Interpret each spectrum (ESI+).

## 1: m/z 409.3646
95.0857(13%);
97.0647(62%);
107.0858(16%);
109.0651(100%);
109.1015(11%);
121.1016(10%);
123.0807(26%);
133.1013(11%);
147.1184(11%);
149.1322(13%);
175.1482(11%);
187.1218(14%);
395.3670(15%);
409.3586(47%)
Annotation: Fragments with one fitting formula: 149.1322 C11H17+, 133.1013 C10H13+, 123.0807 C8H11O+, 121.1016 C9H13+, 109.1015 C8H13+, 109.0651 C7H9O+, 107.0858 C8H11+, 97.0647 C6H9O+, 95.0857 C7H11+. Formula: undetermined. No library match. Elutes at 9.6 min.

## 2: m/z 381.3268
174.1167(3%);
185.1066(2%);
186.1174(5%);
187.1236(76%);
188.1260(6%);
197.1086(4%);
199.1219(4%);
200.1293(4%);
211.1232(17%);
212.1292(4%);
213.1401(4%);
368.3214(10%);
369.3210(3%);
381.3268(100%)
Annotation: Formula candidates: C26H41N2+ (score 0.17, explains 29%). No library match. Elutes at 9.4 min.

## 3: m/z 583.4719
95.0492(11%) (C6H7O+);
123.1168(6%) (C9H15+);
135.1182(8%);
153.0917(21%) (C9H13O2+);
165.0914(100%) (C10H13O2+);
166.0949(9%);
203.1053(15%);
217.1229(76%) (C14H17O2+);
218.1282(7%);
301.2525(17%) (C21H33O+);
302.2558(6%);
305.1750(8%) (C18H25O4+);
558.0172(46%);
564.5436(6%)
Annotation: Best ion formula, uncertain: C38H63O4+. (p = 0.77). Elutes at 9.5 min.
